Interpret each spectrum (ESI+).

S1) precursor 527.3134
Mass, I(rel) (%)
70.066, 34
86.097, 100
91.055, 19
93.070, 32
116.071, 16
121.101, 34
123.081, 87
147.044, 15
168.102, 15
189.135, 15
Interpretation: Low-mass fragments fit 168.102 C9H14NO2+, 123.081 C8H11O+, 121.101 C9H13+, 116.071 C5H10NO2+, 93.070 C7H9+, 91.055 C7H7+, 86.097 C5H12N+. RT 9.0 min.

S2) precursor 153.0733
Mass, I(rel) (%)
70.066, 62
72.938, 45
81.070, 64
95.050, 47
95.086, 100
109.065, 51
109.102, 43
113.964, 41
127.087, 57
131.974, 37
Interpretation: Low-mass fragments fit 95.086 C7H11+, 81.070 C6H9+. RT 9.0 min.

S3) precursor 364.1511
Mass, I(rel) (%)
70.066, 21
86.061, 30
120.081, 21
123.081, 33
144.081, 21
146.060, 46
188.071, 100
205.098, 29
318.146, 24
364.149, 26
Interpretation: Neutral losses: CH2O2 to 318.146. Ranked ion formulas (unconfirmed): C17H22N3O6+ (91% of fragment height). If right, neutral C17H21N3O6, [M+H]+. If C17H22N3O6+: peaks explained: 318.146 C16H20N3O4+, 205.098 C11H13N2O2+, 188.071 C11H10NO2+, 146.060 C9H8NO+, 144.081 C10H10N+, 123.081 C8H11O+, 120.081 C8H10N+, 86.061 C4H8NO+, 70.066 C4H8N+. RT 8.6 min.

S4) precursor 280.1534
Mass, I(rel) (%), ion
81.070, 26, C6H9+
105.070, 27, C8H9+
107.086, 41, C8H11+
121.076, 29, 
135.081, 98, C9H11O+
137.060, 30, C8H9O2+
149.071, 100, 
155.070, 64, C8H11O3+
159.080, 39, C11H11O+
220.060, 47, 
Interpretation: Tentative composition C15H22NO4+. This scan alone may not settle the call. Confidence 0.68. RT 9.1 min.

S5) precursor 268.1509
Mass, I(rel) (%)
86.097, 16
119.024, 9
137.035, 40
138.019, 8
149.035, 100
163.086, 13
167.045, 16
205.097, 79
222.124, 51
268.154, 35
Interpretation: Low-mass fragments fit 86.097 C5H12N+. RT 9.1 min.

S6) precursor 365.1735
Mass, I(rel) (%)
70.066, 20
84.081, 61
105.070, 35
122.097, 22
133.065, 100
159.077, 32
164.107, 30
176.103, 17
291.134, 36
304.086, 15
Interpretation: Low-mass fragments fit 164.107 C10H14NO+, 159.077 C6H11N2O3+, 122.097 C8H12N+, 105.070 C8H9+, 84.081 C5H10N+. RT 9.0 min.

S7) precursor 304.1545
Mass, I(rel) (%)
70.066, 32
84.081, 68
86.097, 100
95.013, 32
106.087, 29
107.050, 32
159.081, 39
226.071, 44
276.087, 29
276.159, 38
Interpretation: Neutral losses: CO to 276.159. Low-mass fragments fit 107.050 C7H7O+, 106.087 C4H12NO2+, 95.013 C5H3O2+, 86.097 C5H12N+, 84.081 C5H10N+. RT 8.6 min.

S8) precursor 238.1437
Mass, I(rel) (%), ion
72.081, 100, C4H10N+
79.055, 33, C6H7+
84.045, 9, C4H6NO+
91.055, 9, C7H7+
93.070, 81, C7H9+
114.055, 20, C5H8NO2+
118.087, 90, C5H12NO2+
142.050, 27, C6H8NO3+ (loss of C7H12)
192.138, 60, C12H18NO+ (loss of CH2O2)
238.144, 44, precursor
Interpretation: Likely formula C13H19NO3 ([M+H]+, ion C13H20NO3+). Class: Carboxylic acids and derivatives. Confidence 0.84. RT 8.8 min.

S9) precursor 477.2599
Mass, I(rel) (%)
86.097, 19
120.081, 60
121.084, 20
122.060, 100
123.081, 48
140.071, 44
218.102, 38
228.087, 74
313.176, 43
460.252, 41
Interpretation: Low-mass fragments fit 140.071 C7H10NO2+, 123.081 C8H11O+, 122.060 C7H8NO+, 120.081 C8H10N+, 86.097 C5H12N+. Ranked ion formulas (unconfirmed): C25H37N2O7+ (85% of fragment height). RT 9.1 min.

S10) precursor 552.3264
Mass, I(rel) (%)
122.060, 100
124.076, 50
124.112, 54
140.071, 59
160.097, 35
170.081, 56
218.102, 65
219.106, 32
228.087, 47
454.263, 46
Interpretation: Low-mass fragments fit 170.081 C8H12NO3+, 160.097 C7H14NO3+, 140.071 C7H10NO2+, 124.112 C8H14N+, 124.076 C7H10NO+, 122.060 C7H8NO+. RT 8.9 min.

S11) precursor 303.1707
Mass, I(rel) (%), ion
70.066, 30, C4H8N+
84.081, 100, C5H10N+
86.061, 55, C4H8NO+
86.097, 42, C5H12N+
105.070, 25, C8H9+
132.081, 28, C9H10N+
146.097, 24, C10H12N+
192.102, 54, C11H14NO2+
234.149, 26, C14H20NO2+ (loss of C3H3NO)
287.139, 46, C16H19N2O3+ (loss of CH4)
Interpretation: The ion is C17H23N2O3+. This scan alone may not settle the call. Confidence 0.97. RT 8.6 min.

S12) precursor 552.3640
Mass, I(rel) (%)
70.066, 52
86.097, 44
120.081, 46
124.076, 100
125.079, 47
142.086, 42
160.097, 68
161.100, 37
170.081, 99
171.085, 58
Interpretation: Low-mass fragments fit 170.081 C8H12NO3+, 160.097 C7H14NO3+, 142.086 C7H12NO2+, 124.076 C7H10NO+, 120.081 C8H10N+, 86.097 C5H12N+. Ranked ion formulas (unconfirmed): C29H50N3O7+ (59% of fragment height). RT 8.8 min.

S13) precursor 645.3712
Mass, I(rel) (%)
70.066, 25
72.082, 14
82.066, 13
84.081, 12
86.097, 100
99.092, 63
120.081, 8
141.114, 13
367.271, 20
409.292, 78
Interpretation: Low-mass fragments fit 141.114 C6H13N4+, 120.081 C8H10N+, 99.092 C5H11N2+, 84.081 C5H10N+. RT 8.6 min.

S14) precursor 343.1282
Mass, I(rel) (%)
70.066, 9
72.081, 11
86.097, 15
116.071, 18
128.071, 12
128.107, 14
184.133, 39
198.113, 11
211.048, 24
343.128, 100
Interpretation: Ranked ion formulas (unconfirmed): C18H19N2O5+ (70% of fragment height). If right, neutral C18H18N2O5, [M+H]+. If C18H19N2O5+: assigned ions: 128.071 C6H10NO2+, 116.071 C5H10NO2+, 86.097 C5H12N+, 72.081 C4H10N+, 70.066 C4H8N+. RT 9.0 min.

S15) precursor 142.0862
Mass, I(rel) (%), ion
70.066, 18, C4H8N+ (loss of C3H4O2)
81.071, 18, C6H9+ (loss of CH3NO2)
84.045, 55, C4H6NO+ (loss of C3H6O)
84.081, 16, C5H10N+ (loss of C2H2O2)
88.040, 24, C3H6NO2+ (loss of C4H6)
98.061, 94, C5H8NO+ (loss of C2H4O)
98.097, 80, C6H12N+ (loss of CO2)
103.055, 24, 
117.070, 23, 
127.076, 100, 
Interpretation: The ion is C7H12NO2+. Confidence 0.97. RT 8.4 min.

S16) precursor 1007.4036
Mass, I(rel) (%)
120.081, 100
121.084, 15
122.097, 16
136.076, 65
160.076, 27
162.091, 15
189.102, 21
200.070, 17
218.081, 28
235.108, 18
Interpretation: Low-mass fragments fit 162.091 C10H12NO+, 160.076 C10H10NO+, 136.076 C8H10NO+, 122.097 C8H12N+, 120.081 C8H10N+. RT 8.9 min.

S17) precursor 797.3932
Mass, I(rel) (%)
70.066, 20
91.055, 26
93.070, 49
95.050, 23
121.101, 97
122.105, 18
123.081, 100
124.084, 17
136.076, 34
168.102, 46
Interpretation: Low-mass fragments fit 136.076 C8H10NO+, 123.081 C8H11O+, 121.101 C9H13+, 95.050 C6H7O+, 93.070 C7H9+, 91.055 C7H7+. RT 8.9 min.

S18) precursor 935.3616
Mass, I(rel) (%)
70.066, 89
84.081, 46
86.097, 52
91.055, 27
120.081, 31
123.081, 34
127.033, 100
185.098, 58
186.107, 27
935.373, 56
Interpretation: Low-mass fragments fit 123.081 C8H11O+, 120.081 C8H10N+, 86.097 C5H12N+, 84.081 C5H10N+. RT 8.3 min.

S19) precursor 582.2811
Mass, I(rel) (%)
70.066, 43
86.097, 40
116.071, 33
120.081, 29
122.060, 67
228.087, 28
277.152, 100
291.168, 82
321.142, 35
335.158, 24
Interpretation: Low-mass fragments fit 122.060 C7H8NO+, 120.081 C8H10N+, 116.071 C5H10NO2+, 86.097 C5H12N+. Ranked ion formulas (unconfirmed): C31H40N3O8+ (85% of fragment height). RT 8.9 min.

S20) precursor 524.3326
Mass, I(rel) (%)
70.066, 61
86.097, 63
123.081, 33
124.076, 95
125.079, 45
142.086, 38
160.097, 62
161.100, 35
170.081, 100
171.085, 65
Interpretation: Low-mass fragments fit 170.081 C8H12NO3+, 160.097 C7H14NO3+, 142.086 C7H12NO2+, 124.076 C7H10NO+, 123.081 C8H11O+, 86.097 C5H12N+. RT 8.6 min.

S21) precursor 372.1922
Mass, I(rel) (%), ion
70.066, 14, C4H8N+
72.081, 9, C4H10N+
84.081, 11, C5H10N+
86.097, 15, C5H12N+
120.081, 12, C8H10N+
132.081, 13, C9H10N+
161.107, 100, C10H13N2+
179.118, 13, C10H15N2O+
354.181, 79, C20H24N3O3+ (loss of H2O)
372.194, 35, precursor
Interpretation: Likely formula C20H25N3O4 ([M+H]+, ion C20H26N3O4+). Class: Carboxylic acids and derivatives. Confidence 0.81. RT 8.3 min.

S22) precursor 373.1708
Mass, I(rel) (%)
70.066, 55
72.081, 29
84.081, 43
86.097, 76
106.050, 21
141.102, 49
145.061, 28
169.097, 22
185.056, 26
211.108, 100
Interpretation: Low-mass fragments fit 169.097 C8H13N2O2+, 145.061 C5H9N2O3+, 141.102 C7H13N2O+, 106.050 C3H8NO3+, 86.097 C5H12N+, 84.081 C5H10N+. RT 8.2 min.

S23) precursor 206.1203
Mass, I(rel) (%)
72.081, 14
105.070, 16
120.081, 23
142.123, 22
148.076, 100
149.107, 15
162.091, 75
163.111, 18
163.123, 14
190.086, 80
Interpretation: Low-mass fragments fit 142.123 C8H16NO+. RT 8.6 min.

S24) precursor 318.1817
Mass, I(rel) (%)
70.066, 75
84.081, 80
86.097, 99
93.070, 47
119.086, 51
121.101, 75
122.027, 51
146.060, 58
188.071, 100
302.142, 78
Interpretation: Low-mass fragments fit 121.101 C9H13+, 119.086 C9H11+, 93.070 C7H9+, 86.097 C5H12N+, 84.081 C5H10N+. Ranked ion formulas (unconfirmed): C17H24N3O3+ (75% of fragment height). RT 8.3 min.

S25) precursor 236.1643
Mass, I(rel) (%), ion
72.082, 7, C4H10N+
103.055, 9, C8H7+
105.070, 23, C8H9+
120.081, 31, C8H10N+
121.065, 11, C8H9O+
134.097, 55, C9H12N+
137.035, 8, 
190.159, 100, C13H20N+ (loss of CH2O2)
191.082, 9, 
236.164, 81, precursor
Interpretation: [M+H]+ of C14H21NO2; a weak lead is 2-(pentylamino)-3-phenylpropanoic acid, CCCCCNC(Cc1ccccc1)C(=O)O or something close to it. Class: Carboxylic acids and derivatives. Confidence 0.51. RT 8.7 min.
Structure candidates for C14H21NO2 [M+H]+, most likely first: 39% 2-(pentylamino)-3-phenylpropanoic acid, CCCCCNC(Cc1ccccc1)C(=O)O | 16% 2-(3-methylbutylamino)-3-phenylpropanoic acid, CC(C)CCNC(Cc1ccccc1)C(=O)O | 45% something else

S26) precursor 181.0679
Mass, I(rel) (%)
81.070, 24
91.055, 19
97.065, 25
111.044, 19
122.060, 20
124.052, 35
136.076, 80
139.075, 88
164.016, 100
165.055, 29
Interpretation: Low-mass fragments fit 97.065 C6H9O+, 91.055 C7H7+, 81.070 C6H9+. RT 9.0 min.

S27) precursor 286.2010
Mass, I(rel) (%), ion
86.097, 36, C5H12N+
93.070, 44, C7H9+
120.081, 46, C8H10N+
121.101, 81, C9H13+
123.081, 35, C8H11O+
125.071, 66, 
133.101, 30, C10H13+
175.119, 27, 
195.077, 100, 
242.129, 22, 
Interpretation: Tentative composition C15H28NO4+. Confidence 0.81. RT 8.8 min.

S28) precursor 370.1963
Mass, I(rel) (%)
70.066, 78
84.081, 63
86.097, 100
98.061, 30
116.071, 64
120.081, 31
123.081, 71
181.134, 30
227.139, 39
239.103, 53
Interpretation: Low-mass fragments fit 123.081 C8H11O+, 120.081 C8H10N+, 116.071 C5H10NO2+, 98.061 C5H8NO+, 86.097 C5H12N+. RT 8.4 min.

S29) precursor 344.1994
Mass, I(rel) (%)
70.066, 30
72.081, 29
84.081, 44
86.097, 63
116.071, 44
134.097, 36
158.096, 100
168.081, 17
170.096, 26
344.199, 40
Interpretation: Ranked ion formulas (unconfirmed): C16H30N3O3S+ (84% of fragment height). If right, neutral C16H29N3O3S, [M+H]+. If C16H30N3O3S+: fragments: 170.096 C12H12N+, 158.096 C11H12N+, 134.097 C9H12N+, 116.071 C5H10NO2+, 86.097 C5H12N+, 84.081 C5H10N+, 72.081 C4H10N+, 70.066 C4H8N+. RT 8.4 min.

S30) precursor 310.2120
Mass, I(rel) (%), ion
80.050, 27, C5H6N+
84.081, 61, C5H10N+
86.097, 26, C5H12N+
134.097, 82, C9H12N+
136.112, 40, C9H14N+
164.093, 45, 
181.076, 100, 
197.129, 21, C10H17N2O2+
293.186, 21, C16H25N2O3+ (loss of NH3)
310.212, 60, precursor
Interpretation: Tentative composition C16H28N3O3+. Confidence 0.63. RT 8.4 min.

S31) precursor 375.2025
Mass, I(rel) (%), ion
84.081, 47, C5H10N+
85.040, 34, C3H5N2O+
86.097, 38, C5H12N+
132.081, 100, C9H10N+
159.092, 37, C10H11N2+
187.087, 62, C11H11N2O+
188.071, 37, C11H10NO2+
216.113, 73, C12H14N3O+
244.108, 64, C13H14N3O2+
315.170, 22, C18H23N2O3+ (loss of CH4N2O)
Interpretation: [M+H]+ of C19H26N4O4; a weak lead is CC(C)CC(NC(=O)C(Cc1c[nH]c2ccccc12)NC(=O)CN)C(=O)O or something close to it. Class: Carboxylic acids and derivatives. Confidence 0.52. RT 8.3 min.
Structure candidates for C19H26N4O4 [M+H]+, most likely first: 6% CC(C)CC(NC(=O)C(Cc1c[nH]c2ccccc12)NC(=O)CN)C(=O)O | 6% CCC(C)C(NC(=O)C(Cc1c[nH]c2ccccc12)NC(=O)CN)C(=O)O | 88% something else

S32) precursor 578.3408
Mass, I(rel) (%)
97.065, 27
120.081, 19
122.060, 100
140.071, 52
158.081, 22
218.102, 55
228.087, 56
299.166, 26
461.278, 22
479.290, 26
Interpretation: Low-mass fragments fit 158.081 C7H12NO3+, 140.071 C7H10NO2+, 122.060 C7H8NO+, 120.081 C8H10N+, 97.065 C6H9O+. RT 9.2 min.

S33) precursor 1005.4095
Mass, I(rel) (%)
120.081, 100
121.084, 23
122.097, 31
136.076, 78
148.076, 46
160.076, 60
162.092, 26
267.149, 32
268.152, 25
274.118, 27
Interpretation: Low-mass fragments fit 160.076 C10H10NO+, 136.076 C8H10NO+, 122.097 C8H12N+, 120.081 C8H10N+. RT 9.0 min.

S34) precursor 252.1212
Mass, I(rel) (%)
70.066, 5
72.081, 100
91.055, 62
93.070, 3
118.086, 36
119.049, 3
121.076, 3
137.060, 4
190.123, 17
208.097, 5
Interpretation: Low-mass fragments fit 118.086 C5H12NO2+. RT 8.3 min.

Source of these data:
Organism: Streptomyces cattleya
Mass spectrometer: Q Exactive
Sample metadata: genotype: wild type; extract: methanol; medium: R5A
Project: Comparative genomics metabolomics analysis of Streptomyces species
